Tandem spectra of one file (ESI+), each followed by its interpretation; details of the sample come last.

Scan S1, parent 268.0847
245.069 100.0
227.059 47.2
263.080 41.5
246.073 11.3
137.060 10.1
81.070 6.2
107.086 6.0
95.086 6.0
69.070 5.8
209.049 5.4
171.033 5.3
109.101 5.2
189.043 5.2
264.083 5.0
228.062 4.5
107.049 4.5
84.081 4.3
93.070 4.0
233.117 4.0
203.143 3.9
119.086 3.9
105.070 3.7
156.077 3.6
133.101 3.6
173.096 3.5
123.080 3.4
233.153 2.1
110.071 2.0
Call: Low-mass fragments fit 109.101 C8H13+, 107.086 C8H11+, 95.086 C7H11+, 81.070 C6H9+, 69.070 C5H9+. Retention 2.8 min.

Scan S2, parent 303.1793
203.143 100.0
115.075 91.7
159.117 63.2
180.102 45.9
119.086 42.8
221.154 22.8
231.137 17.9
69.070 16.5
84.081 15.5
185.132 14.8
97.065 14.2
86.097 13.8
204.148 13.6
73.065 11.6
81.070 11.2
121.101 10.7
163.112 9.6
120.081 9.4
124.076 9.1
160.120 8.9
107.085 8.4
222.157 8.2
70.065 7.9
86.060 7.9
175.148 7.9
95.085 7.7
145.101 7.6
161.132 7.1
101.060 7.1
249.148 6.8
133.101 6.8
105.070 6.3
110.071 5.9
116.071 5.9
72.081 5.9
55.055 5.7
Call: Low-mass fragments fit 163.112 C11H15O+, 161.132 C12H17+, 159.117 C12H15+, 145.101 C11H13+, 133.101 C10H13+, 124.076 C7H10NO+, 120.081 C8H10N+, 119.086 C9H11+, 116.071 C5H10NO2+, 115.075 C6H11O2+, 110.071 C5H8N3+, 107.085 C8H11+, 105.070 C8H9+, 101.060 C5H9O2+, 97.065 C6H9O+, 95.085 C7H11+, 86.097 C5H12N+, 86.060 C4H8NO+, 84.081 C5H10N+, 81.070 C6H9+, 73.065 C4H9O+, 72.081 C4H10N+, 70.065 C4H8N+, 69.070 C5H9+, 55.055 C4H7+. Retention 2.6 min.

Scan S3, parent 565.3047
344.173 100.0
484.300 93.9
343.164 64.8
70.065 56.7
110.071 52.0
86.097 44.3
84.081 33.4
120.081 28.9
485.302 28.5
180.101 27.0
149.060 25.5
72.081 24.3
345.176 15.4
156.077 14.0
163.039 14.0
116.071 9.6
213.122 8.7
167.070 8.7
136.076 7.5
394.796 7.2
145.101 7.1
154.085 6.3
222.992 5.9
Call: Low-mass fragments fit 145.101 C11H13+, 136.076 C8H10NO+, 120.081 C8H10N+, 116.071 C5H10NO2+, 86.097 C5H12N+, 84.081 C5H10N+, 72.081 C4H10N+, 70.065 C4H8N+. Tentative formulas, best first: C28H45N4O6S+ 0.09. Retention 3.0 min.

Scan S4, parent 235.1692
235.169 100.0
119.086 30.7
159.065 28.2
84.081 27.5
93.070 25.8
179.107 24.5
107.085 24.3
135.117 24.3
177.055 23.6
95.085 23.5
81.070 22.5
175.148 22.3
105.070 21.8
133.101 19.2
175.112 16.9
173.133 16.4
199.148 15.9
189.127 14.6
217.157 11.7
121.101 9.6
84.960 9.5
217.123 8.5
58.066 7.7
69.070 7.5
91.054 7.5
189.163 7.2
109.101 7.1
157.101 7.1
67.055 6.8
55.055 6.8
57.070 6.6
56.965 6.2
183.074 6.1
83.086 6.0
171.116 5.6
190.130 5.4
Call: Losses from the precursor: 2 H2O to 199.148, C2H6O to 189.127, C4H8 to 179.107, C2H4O2 to 175.148. Low-mass fragments fit 173.133 C13H17+, 135.117 C10H15+, 133.101 C10H13+, 119.086 C9H11+, 109.101 C8H13+, 107.085 C8H11+, 105.070 C8H9+, 95.085 C7H11+, 93.070 C7H9+, 91.054 C7H7+, 84.081 C5H10N+, 83.086 C6H11+, 81.070 C6H9+, 69.070 C5H9+, 67.055 C5H7+, 58.066 C3H8N+, 57.070 C4H9+, 55.055 C4H7+. Retention 2.6 min.

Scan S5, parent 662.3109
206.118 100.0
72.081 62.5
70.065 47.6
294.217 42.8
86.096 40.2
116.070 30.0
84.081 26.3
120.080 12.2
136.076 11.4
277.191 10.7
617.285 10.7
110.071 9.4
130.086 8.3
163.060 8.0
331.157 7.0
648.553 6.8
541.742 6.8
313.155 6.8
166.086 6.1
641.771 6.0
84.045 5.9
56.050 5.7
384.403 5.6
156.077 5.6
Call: Low-mass fragments fit 130.086 C6H12NO2+, 120.080 C8H10N+, 116.070 C5H10NO2+, 110.071 C5H8N3+, 86.096 C5H12N+, 84.081 C5H10N+, 84.045 C4H6NO+, 72.081 C4H10N+, 70.065 C4H8N+, 56.050 C3H6N+. Retention 2.7 min.

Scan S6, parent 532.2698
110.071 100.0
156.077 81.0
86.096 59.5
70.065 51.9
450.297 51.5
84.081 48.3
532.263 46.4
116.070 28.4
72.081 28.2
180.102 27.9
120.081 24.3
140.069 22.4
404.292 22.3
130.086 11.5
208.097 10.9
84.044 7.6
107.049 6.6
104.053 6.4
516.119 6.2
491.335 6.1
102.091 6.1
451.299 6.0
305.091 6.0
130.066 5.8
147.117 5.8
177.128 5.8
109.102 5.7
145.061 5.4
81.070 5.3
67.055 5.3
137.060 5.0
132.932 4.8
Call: Low-mass fragments fit 156.077 C6H10N3O2+, 147.117 C11H15+, 145.061 C5H9N2O3+, 130.086 C6H12NO2+, 130.066 C9H8N+, 120.081 C8H10N+, 116.070 C5H10NO2+, 109.102 C8H13+, 107.049 C7H7O+, 86.096 C5H12N+, 84.081 C5H10N+, 84.044 C4H6NO+, 81.070 C6H9+, 72.081 C4H10N+, 70.065 C4H8N+, 67.055 C5H7+. Retention 2.9 min.

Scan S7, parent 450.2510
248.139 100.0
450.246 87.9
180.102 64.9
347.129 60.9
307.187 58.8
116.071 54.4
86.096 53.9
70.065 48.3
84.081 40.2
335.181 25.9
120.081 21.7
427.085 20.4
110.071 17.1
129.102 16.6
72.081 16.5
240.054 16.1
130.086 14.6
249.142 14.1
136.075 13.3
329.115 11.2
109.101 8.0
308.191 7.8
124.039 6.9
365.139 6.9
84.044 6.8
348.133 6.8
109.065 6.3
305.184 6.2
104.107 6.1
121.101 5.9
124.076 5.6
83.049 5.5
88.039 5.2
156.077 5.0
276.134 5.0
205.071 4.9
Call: Low-mass fragments fit 156.077 C6H10N3O2+, 124.076 C7H10NO+, 124.039 C6H6NO2+, 120.081 C8H10N+, 116.071 C5H10NO2+, 110.071 C5H8N3+, 109.101 C8H13+, 109.065 C7H9O+, 104.107 C5H14NO+, 88.039 C3H6NO2+, 86.096 C5H12N+, 84.081 C5H10N+, 84.044 C4H6NO+, 83.049 C5H7O+, 72.081 C4H10N+, 70.065 C4H8N+. Retention 2.6 min.

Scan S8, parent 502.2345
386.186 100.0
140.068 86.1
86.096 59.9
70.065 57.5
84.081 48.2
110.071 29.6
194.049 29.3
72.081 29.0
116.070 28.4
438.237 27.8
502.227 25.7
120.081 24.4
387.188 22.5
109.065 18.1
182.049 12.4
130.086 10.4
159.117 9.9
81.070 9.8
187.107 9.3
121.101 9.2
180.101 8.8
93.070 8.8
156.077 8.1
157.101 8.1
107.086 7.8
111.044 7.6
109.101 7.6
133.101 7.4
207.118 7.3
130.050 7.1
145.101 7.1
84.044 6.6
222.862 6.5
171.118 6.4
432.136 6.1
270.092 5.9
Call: Low-mass fragments fit 171.118 C13H15+, 159.117 C12H15+, 157.101 C12H13+, 145.101 C11H13+, 133.101 C10H13+, 130.086 C6H12NO2+, 130.050 C5H8NO3+, 120.081 C8H10N+, 116.070 C5H10NO2+, 111.044 C6H7O2+, 110.071 C5H8N3+, 109.101 C8H13+, 109.065 C7H9O+, 107.086 C8H11+, 93.070 C7H9+, 86.096 C5H12N+, 84.081 C5H10N+, 84.044 C4H6NO+, 81.070 C6H9+, 72.081 C4H10N+, 70.065 C4H8N+. Retention 2.9 min.

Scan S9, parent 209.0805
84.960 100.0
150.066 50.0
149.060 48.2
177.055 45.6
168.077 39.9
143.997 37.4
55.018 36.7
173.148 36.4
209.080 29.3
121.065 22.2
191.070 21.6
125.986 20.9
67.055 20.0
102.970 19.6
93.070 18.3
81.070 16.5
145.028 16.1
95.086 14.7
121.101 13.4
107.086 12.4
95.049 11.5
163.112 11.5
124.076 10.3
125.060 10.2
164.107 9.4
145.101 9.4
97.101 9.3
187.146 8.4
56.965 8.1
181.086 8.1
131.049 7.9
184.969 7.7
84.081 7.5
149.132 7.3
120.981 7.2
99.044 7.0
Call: The ion is C11H13O4+. Retention 2.8 min.

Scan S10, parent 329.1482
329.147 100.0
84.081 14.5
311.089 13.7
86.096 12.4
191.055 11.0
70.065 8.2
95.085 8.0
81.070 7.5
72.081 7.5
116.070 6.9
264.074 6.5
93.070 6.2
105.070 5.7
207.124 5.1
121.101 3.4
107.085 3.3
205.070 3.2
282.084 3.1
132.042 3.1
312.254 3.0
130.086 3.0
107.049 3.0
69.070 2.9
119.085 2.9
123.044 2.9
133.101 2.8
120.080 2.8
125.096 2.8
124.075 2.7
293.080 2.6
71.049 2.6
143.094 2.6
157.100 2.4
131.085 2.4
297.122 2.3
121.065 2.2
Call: Losses from the precursor: CH4O to 297.122. Low-mass fragments fit 157.100 C12H13+, 133.101 C10H13+, 131.085 C10H11+, 130.086 C6H12NO2+, 120.080 C8H10N+, 119.085 C9H11+, 116.070 C5H10NO2+, 107.085 C8H11+, 107.049 C7H7O+, 105.070 C8H9+, 95.085 C7H11+, 93.070 C7H9+, 86.096 C5H12N+, 84.081 C5H10N+, 81.070 C6H9+, 72.081 C4H10N+, 71.049 C4H7O+, 70.065 C4H8N+, 69.070 C5H9+. Retention 2.7 min.

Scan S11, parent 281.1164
281.117 100.0 [C18H17O3+ precursor]
107.049 84.3 [C7H7O+]
133.065 30.8 [C9H9O+]
187.075 28.0 [C12H11O2+ (loss of C6H6O)]
263.106 24.5 [C18H15O2+ (loss of H2O)]
161.060 18.7 [C10H9O2+]
145.065 15.7 [C10H9O+]
239.107 9.9 [C16H15O2+ (loss of C2H2O)]
108.052 6.3
264.110 6.0
188.078 4.4
159.081 3.7 [C11H11O+]
235.112 3.2
134.068 2.7
221.096 2.5
259.046 2.1
237.091 2.0
162.063 2.0
198.044 1.9
144.081 1.9
175.075 1.8
240.109 1.8
Call: The ion is C18H17O3+. Retention 2.8 min.
Chance of each structure: Enterolactone, O=C1OCC(Cc2cccc(O)c2)C1Cc1cccc(O)c1 as [M+H-H2O]+ (0.24); O=CC(=Cc1ccc(O)cc1)CC=Cc1ccc(O)cc1 as [M+H]+ (0.09); not listed (0.67)

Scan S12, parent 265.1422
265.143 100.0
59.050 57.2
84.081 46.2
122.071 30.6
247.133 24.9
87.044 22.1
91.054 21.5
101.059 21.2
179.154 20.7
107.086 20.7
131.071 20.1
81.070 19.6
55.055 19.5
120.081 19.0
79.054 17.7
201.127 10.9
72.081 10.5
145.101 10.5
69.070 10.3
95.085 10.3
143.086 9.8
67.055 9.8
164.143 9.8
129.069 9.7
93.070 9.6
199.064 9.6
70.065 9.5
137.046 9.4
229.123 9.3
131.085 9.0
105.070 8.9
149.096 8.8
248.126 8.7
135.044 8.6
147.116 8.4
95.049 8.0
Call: Losses from the precursor: H2O to 247.133, CH2O2 + H2O to 201.127. Low-mass fragments fit 149.096 C10H13O+, 145.101 C11H13+, 143.086 C11H11+, 131.085 C10H11+, 131.071 C6H11O3+, 129.069 C10H9+, 122.071 C6H8N3+, 120.081 C8H10N+, 107.086 C8H11+, 105.070 C8H9+, 95.085 C7H11+, 93.070 C7H9+, 91.054 C7H7+, 87.044 C4H7O2+, 84.081 C5H10N+, 81.070 C6H9+, 79.054 C6H7+, 72.081 C4H10N+, 70.065 C4H8N+, 69.070 C5H9+, 67.055 C5H7+, 59.050 C3H7O+, 55.055 C4H7+. Retention 2.6 min.

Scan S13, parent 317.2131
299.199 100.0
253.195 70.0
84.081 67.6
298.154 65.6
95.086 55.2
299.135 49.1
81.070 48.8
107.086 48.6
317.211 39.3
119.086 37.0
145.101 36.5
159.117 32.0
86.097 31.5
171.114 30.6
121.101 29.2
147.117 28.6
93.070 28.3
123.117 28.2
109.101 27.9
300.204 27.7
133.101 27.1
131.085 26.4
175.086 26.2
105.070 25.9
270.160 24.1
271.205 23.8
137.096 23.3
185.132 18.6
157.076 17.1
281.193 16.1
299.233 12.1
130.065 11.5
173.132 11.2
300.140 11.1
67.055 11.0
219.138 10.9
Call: Losses from the precursor: 2 H2O to 281.193. Low-mass fragments fit 159.117 C12H15+, 145.101 C11H13+, 137.096 C9H13O+, 133.101 C10H13+, 123.117 C9H15+, 119.086 C9H11+, 109.101 C8H13+, 107.086 C8H11+, 105.070 C8H9+, 95.086 C7H11+, 93.070 C7H9+, 86.097 C5H12N+, 84.081 C5H10N+, 81.070 C6H9+, 67.055 C5H7+. Retention 3.0 min.

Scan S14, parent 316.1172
274.107 100.0 [C15H16NO4+ (loss of C2H2O)]
138.055 42.3 [C7H8NO2+]
275.110 17.8
316.117 16.7 [C17H18NO5+ precursor]
123.046 11.5
152.071 10.6 [C8H10NO2+]
180.065 10.5 [C9H10NO3+]
194.081 9.4 [C10H12NO3+]
205.990 9.1
149.060 6.4 [C9H9O2+]
134.060 5.1 [C8H8NO+]
298.154 4.4
84.082 3.7
162.055 3.3
164.070 2.7
299.199 2.6
86.098 2.4
139.059 2.4
107.087 2.1
81.071 2.1
93.072 2.1
145.103 2.0
Call: Ion C17H18NO5+, likely [M+H]+ of C17H17NO5; structure open. Retention 2.9 min.

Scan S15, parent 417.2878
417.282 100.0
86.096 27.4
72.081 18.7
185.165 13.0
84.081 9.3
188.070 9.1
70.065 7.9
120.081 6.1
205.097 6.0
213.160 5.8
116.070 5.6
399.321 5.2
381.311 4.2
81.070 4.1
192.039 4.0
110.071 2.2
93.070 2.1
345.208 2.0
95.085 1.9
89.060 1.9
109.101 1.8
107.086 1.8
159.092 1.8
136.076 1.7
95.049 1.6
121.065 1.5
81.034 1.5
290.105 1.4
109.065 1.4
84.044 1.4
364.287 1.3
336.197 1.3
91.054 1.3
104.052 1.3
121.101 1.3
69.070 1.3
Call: Losses from the precursor: HCl to 381.311. Low-mass fragments fit 136.076 C8H10NO+, 121.065 C8H9O+, 120.081 C8H10N+, 116.070 C5H10NO2+, 110.071 C5H8N3+, 109.101 C8H13+, 107.086 C8H11+, 95.085 C7H11+, 95.049 C6H7O+, 93.070 C7H9+, 89.060 C4H9O2+, 86.096 C5H12N+, 84.081 C5H10N+, 84.044 C4H6NO+, 81.070 C6H9+, 81.034 C5H5O+, 72.081 C4H10N+, 70.065 C4H8N+. Tentative formulas, best first: C21H42N2O4P+ 0.26. Retention 2.7 min.

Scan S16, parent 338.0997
164.071 100.0 [C9H10NO2+]
182.081 86.5 [C9H12NO3+]
124.076 10.0 [C7H10NO+]
338.099 9.5 [C17H17NNaO5+ precursor]
136.076 8.9 [C8H10NO+]
183.085 7.9
165.074 7.3
227.081 3.3
95.085 2.5
123.044 2.0
84.081 2.0
Call: Ion C17H17NNaO5+, likely [M+Na]+ of C17H17NO5; structure open. This ion alone may not settle the call. Retention 2.9 min.

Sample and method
Source: Mus musculus
MS platform: Q Exactive
Preparation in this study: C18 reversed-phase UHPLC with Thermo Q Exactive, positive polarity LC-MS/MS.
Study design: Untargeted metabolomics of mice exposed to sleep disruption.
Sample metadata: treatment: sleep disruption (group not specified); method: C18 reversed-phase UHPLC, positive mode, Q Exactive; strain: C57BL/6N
Title: ONR MouseStudy
MassIVE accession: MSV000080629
